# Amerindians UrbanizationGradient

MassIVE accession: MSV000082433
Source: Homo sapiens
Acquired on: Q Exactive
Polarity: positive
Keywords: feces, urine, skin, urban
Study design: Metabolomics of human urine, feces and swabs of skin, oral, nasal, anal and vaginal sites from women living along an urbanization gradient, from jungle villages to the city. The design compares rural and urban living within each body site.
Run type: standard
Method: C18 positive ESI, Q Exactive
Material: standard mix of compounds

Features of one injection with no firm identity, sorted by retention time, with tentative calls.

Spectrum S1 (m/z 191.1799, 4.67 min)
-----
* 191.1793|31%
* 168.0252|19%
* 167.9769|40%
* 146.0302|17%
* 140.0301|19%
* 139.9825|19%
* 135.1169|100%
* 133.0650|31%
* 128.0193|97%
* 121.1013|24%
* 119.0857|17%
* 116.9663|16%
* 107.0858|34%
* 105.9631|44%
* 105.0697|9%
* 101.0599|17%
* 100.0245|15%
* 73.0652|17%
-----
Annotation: Best ion formula, uncertain: C14H23+. Some main peaks are unassigned, so the spectrum may be mixed.

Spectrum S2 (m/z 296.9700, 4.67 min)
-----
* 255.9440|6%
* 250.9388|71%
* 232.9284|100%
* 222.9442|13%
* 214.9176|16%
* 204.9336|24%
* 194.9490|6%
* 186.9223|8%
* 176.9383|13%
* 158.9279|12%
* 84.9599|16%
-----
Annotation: Likely inorganic or metal-containing ion. Confidence 0.80.

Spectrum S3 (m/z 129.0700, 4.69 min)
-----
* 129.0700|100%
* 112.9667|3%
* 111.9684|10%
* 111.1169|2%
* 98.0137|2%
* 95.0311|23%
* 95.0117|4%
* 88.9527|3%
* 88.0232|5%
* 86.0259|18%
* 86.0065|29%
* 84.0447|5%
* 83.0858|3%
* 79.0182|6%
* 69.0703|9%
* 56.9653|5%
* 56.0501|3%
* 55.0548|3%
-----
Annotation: Best ion formula, uncertain: C10H9+.

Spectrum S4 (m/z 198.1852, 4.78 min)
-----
* 198.1852|99% (C12H24NO+ precursor)
* 179.1068|17%
* 158.0026|15%
* 140.0469|28%
* 135.1172|10% (C10H15+ (C2H9NO lost))
* 125.0027|37%
* 114.0916|9% (C6H12NO+ (C6H12 lost))
* 107.0859|9% (C8H11+ (C4H13NO lost))
* 106.9920|16%
* 100.0759|27% (C5H10NO+ (C7H14 lost))
* 95.0492|9% (C6H7O+)
* 93.0701|17% (C7H9+)
* 91.0542|9% (C7H7+)
* 83.0860|16% (C6H11+)
* 74.9312|16%
* 74.0968|100% (C4H12N+)
* 72.0447|72% (C3H6NO+)
* 69.0703|22% (C5H9+)
-----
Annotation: C12H24NO+; most likely C12H23NO as [M+H]+. No structure assigned. Confidence 0.77.

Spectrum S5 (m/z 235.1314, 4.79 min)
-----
* 235.1326|100% (C14H19O3+ precursor)
* 179.1066|14% (C11H15O2+ (C3H4O lost))
* 170.9580|29%
* 157.1012|7% (C12H13+ (C2H6O3 lost))
* 152.9473|14%
* 136.9499|5%
* 133.0654|6% (C9H9O+)
* 131.0859|33% (C10H11+)
* 129.0699|7% (C10H9+)
* 117.0699|11% (C9H9+)
* 105.0704|7% (C8H9+)
* 94.1108|5%
* 91.0544|34% (C7H7+)
* 81.8942|5%
* 81.0702|6% (C6H9+)
* 57.0705|23% (C4H9+)
-----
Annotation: C14H19O3+; most likely C14H18O3 as [M+H]+. No structure assigned. Confidence 0.73.

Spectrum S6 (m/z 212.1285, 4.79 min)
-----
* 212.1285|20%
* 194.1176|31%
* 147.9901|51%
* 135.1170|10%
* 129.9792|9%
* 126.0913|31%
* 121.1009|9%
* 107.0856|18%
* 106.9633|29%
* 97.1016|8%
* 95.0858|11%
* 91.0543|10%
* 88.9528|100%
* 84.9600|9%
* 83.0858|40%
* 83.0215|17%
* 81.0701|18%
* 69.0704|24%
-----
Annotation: Best ion formula, uncertain: C11H18NO3+.

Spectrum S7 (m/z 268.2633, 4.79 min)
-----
* 268.2633|100% (C17H34NO+ precursor)
* 226.2532|37% (C15H32N+ (C2H2O lost))
* 136.0619|23%
* 121.1015|8% (C9H13+)
* 119.0855|8% (C9H11+)
* 111.1167|16% (C8H15+)
* 107.0858|8% (C8H11+)
* 97.1011|25% (C7H13+)
* 95.0859|19% (C7H11+)
* 91.0543|35% (C7H7+)
* 83.0857|27% (C6H11+)
* 81.0699|17% (C6H9+)
* 73.0288|9%
* 71.0860|9% (C5H11+)
* 69.0704|35% (C5H9+)
* 60.0449|15% (C2H6NO+)
* 57.0705|23% (C4H9+)
* 55.0547|8% (C4H7+)
-----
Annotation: Best ion formula, uncertain: C17H34NO+. Confidence 0.59.

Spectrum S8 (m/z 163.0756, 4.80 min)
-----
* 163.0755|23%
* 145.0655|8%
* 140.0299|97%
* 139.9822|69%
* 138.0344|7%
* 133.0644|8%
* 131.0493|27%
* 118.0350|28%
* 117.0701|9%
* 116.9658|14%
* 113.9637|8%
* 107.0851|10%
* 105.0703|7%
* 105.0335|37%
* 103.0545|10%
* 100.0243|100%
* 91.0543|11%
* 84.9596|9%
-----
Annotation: Best ion formula, uncertain: C10H11O2+. Some main peaks are unassigned, so the spectrum may be mixed.

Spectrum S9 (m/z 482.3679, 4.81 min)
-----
* 175.1324|4% (C9H19O3+)
* 157.1225|44% (C9H17O2+)
* 119.0857|20% (C9H11+)
* 117.0908|8% (C6H13O2+)
* 115.0755|12% (C6H11O2+)
* 101.0961|5% (C6H13O+)
* 99.0806|17% (C6H11O+)
* 81.0702|8% (C6H9+)
* 69.0451|100%
* 59.0497|21% (C3H7O+)
* 57.0340|83% (C3H5O+)
-----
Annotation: Best ion formula, uncertain: C24H52NO8+. Confidence 0.69.
Possible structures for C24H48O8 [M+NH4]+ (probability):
C=CCOCC(C)OCC(C)OCC(C)OCC(C)OCC(C)OCC(C)OCC(C)O (in silico) (0.15)
none of these (0.85)

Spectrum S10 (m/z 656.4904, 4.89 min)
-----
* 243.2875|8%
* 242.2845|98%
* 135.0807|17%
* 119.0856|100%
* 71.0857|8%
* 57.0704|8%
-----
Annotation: Small ions: 119.0856 C9H11+, 71.0857 C5H11+, 57.0704 C4H9+. Tentative formulas, best first: C40H66NO6+ (score 0.36, explains 86%).

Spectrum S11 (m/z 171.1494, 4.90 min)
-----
* 171.1493|100% (C9H19N2O+ precursor)
* 148.9771|10%
* 147.9896|5%
* 126.0913|4% (C7H12NO+ (C2H7N lost))
* 124.9736|4%
* 111.0441|4%
* 106.9630|8%
* 97.1012|6% (C7H13+ (C2H6N2O lost))
* 89.0711|84% (C3H9N2O+ (C6H10 lost))
* 88.9527|36%
* 83.0857|18% (C6H11+ (C3H8N2O lost))
* 72.0448|49% (C3H6NO+ (C6H13N lost))
* 69.0703|5% (C5H9+)
* 55.0548|15% (C4H7+)
-----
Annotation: Tentatively 3-Cyclohexyl-1,1-dimethylurea, CN(C)C(=O)NC1CCCCC1 (C9H18N2O, [M+H]+). Confidence 0.54.
Possible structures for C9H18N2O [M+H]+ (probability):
3-Cyclohexyl-1,1-dimethylurea, CN(C)C(=O)NC1CCCCC1 (0.54)
none of these (0.46)

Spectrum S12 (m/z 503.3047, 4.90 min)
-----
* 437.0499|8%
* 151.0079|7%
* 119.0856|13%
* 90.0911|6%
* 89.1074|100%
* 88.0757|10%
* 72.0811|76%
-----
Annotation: Small ions: 119.0856 C9H11+, 90.0911 C4H12NO+, 89.1074 C4H13N2+, 88.0757 C4H10NO+, 72.0811 C4H10N+.

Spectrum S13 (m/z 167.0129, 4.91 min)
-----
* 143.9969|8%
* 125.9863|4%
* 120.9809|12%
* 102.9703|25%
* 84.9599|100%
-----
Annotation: Likely inorganic or metal-containing ion. Confidence 0.80.

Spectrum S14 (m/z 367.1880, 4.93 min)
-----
* 367.1882|100% (C21H28NaO4+ precursor)
* 347.3177|3%
* 298.3456|3%
* 275.0950|3%
* 243.1173|4% (C19H15+)
* 131.1017|3%
* 121.1017|3% (C9H13+)
* 111.9275|2%
* 109.1015|3% (C8H13+)
* 107.0855|3% (C8H11+)
* 70.9432|2%
* 59.0497|16% (C3H7O+)
-----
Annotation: Best ion formula, uncertain: C21H28NaO4+. A better scan would help confirm this. Confidence 0.73.
Possible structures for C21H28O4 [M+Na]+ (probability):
11-Nor-9-carboxy-.DELTA.9-THC, CCCCCc1cc(O)c2c(c1)OC(C)(C)C1CCC(C(=O)O)=CC21 (0.33)
COc1ccc(C2=CC(OO)(C(C)(C)C)C(=O)C(C(C)(C)C)=C2)cc1 (0.03)
none of these (0.64)

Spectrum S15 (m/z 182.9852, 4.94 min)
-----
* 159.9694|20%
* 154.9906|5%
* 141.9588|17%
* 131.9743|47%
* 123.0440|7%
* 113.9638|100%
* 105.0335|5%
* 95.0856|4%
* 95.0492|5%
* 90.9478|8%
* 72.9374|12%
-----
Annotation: Likely inorganic or metal-containing ion. Confidence 0.80.

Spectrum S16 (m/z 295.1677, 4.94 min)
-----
* 263.1432|6% (C19H19O+ (CH4O lost))
* 245.1326|9% (C19H17+ (CH6O2 lost))
* 235.1124|8% (C17H15O+ (C3H8O lost))
* 219.1171|24% (C17H15+ (C3H8O2 lost))
* 217.1022|6% (C17H13+ (C3H10O2 lost))
* 167.0862|8% (C13H11+)
* 147.0806|6% (C10H11O+)
* 145.0649|10% (C10H9O+)
* 141.0698|6% (C11H9+)
* 133.0648|19% (C9H9O+)
* 131.0857|15% (C10H11+)
* 129.0700|41% (C10H9+)
* 119.0856|14% (C9H11+)
* 117.0700|22% (C9H9+)
* 105.0700|5% (C8H9+)
* 105.0337|21% (C7H5O+)
* 91.0544|100% (C7H7+)
-----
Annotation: Best ion formula, uncertain: C20H23O2+. Confidence 0.74.
Possible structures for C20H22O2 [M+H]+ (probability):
uab-30, CC(=CC=CC(C)=CC(=O)O)C=C1CCCc2ccccc21 (0.10)
none of these (0.90)

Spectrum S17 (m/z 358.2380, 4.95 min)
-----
* 295.1687|9% (C20H23O2+ (C2H9NO lost))
* 245.1341|7% (C19H17+)
* 219.1180|18%
* 217.1012|7%
* 165.0912|7% (C10H13O2+)
* 161.1326|6% (C12H17+)
* 161.0964|36% (C11H13O+)
* 145.0648|9% (C10H9O+)
* 133.0650|41% (C9H9O+)
* 131.0857|40% (C10H11+)
* 129.0700|100% (C10H9+)
* 121.0644|7% (C8H9O+)
* 119.0859|30% (C9H11+)
* 117.0701|43% (C9H9+)
* 109.1009|5% (C8H13+)
* 105.0698|6% (C8H9+)
* 105.0335|8% (C7H5O+)
* 91.0543|99% (C7H7+)
-----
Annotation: C22H32NO3+; most likely C22H28O3 as [M+NH4]+. No structure assigned. Confidence 0.85.

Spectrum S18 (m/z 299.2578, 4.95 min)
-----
* 268.1408|7%
* 267.1379|36%
* 249.1275|16%
* 231.1166|10%
* 121.1014|12% (C9H13+)
* 120.0887|5%
* 119.0856|100% (C9H11+)
* 117.0698|5% (C9H9+)
* 95.0857|4% (C7H11+)
* 91.0543|4% (C7H7+)
* 89.0598|5%
* 83.0858|6% (C6H11+)
* 81.0702|5% (C6H9+)
* 71.0859|5% (C5H11+)
* 71.0495|4% (C4H7O+)
* 57.0705|5% (C4H9+)
-----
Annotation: Best ion formula, uncertain: C18H35O3+. Confidence 0.79.

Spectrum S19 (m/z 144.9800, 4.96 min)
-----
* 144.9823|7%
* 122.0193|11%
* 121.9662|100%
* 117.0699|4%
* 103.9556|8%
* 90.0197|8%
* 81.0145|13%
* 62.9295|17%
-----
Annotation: Likely inorganic or metal-containing ion. A better scan would help confirm this. Confidence 0.76.

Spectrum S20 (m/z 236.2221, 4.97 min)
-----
* 219.1961|25% (C12H27O3+ (NH3 lost))
* 163.1329|16% (C8H19O3+ (piece *OCCOCCOCCCC))
* 145.1227|30%
* 107.0705|22% (C4H11O3+)
* 101.0962|37% (C6H13O+ (piece *CCOCCCC))
* 91.0543|11%
* 89.0598|100%
* 83.0859|13% (C6H11+)
* 57.0705|36% (C4H9+ (piece *CCCC))
* 55.0548|28% (C4H7+)
-----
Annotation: Likely 1-[2-(2-butoxyethoxy)ethoxy]butane, CCCCOCCOCCOCCCC (C12H26O3, [M+NH4]+). Likely class: Organooxygen compounds. Confidence 0.75.
Possible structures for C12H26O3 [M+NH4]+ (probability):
1-[2-(2-butoxyethoxy)ethoxy]butane, CCCCOCCOCCOCCCC (0.75)
none of these (0.25)

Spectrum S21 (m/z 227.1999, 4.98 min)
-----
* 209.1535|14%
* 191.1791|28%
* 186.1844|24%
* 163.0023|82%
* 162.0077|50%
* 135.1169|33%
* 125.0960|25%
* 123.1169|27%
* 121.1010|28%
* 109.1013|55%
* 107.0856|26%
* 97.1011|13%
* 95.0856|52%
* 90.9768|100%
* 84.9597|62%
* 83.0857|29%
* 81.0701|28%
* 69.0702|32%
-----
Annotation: C14H27O2+; most likely C14H26O2 as [M+H]+. No structure assigned. Some main peaks are unassigned, so the spectrum may be mixed.

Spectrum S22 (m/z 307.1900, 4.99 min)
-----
* 307.1886|100% (C18H27O4+ precursor)
* 149.0964|4% (C10H13O+)
* 131.0852|6% (C10H11+)
* 129.8451|3%
* 129.0700|7% (C10H9+)
* 117.0697|14% (C9H9+)
* 105.0698|4% (C8H9+)
* 105.0337|4% (C7H5O+)
* 91.0542|16% (C7H7+)
* 77.9147|3%
* 68.8891|3%
* 59.0498|15% (C3H7O+)
-----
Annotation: Ion formula C18H27O4+; adduct and structure open. A better scan would help confirm this. Confidence 0.93.

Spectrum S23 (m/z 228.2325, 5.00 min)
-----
* 228.2326|100% (C14H30NO+ precursor)
* 173.1317|4%
* 163.9409|8%
* 159.1169|10%
* 145.1014|14%
* 131.0857|13%
* 130.1591|11%
* 125.0961|5% (C8H13O+)
* 123.1167|5% (C9H15+)
* 121.1013|9% (C9H13+)
* 119.9752|4%
* 109.1012|17% (C8H13+)
* 97.1014|5% (C7H13+)
* 95.0855|15% (C7H11+)
* 83.0856|9% (C6H11+)
* 69.0702|9% (C5H9+)
* 57.0704|17% (C4H9+)
* 55.0550|4% (C4H7+)
-----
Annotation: Best ion formula, uncertain: C14H30NO+. Confidence 0.77.

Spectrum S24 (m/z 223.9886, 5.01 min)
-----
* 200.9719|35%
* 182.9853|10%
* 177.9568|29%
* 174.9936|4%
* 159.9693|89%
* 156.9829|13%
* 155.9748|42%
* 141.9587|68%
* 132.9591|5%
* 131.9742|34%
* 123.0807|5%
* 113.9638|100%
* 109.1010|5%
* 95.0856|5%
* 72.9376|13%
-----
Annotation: Likely inorganic or metal-containing ion. Confidence 0.80.

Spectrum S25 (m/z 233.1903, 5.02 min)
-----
* 233.1904|100% (C16H25O+ precursor)
* 217.1583|10% (C15H21O+ (CH4 lost))
* 215.1446|4%
* 213.2293|3%
* 205.1017|6%
* 191.0862|4%
* 187.1460|4%
* 162.1854|3%
* 155.0855|4%
* 144.9430|3%
* 129.0700|21%
* 117.0701|46% (C9H9+)
* 107.0700|5%
* 105.0700|4% (C8H9+)
* 91.0544|34% (C7H7+)
* 89.0598|12%
* 71.0859|6% (C5H11+)
* 57.0704|6% (C4H9+)
-----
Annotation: Tentatively p-Octylacetophenone, CCCCCCCCc1ccc(C(C)=O)cc1 (C16H24O, [M+H]+). Confidence 0.52.
Possible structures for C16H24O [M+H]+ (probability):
p-Octylacetophenone, CCCCCCCCc1ccc(C(C)=O)cc1 (0.52)
none of these (0.48)
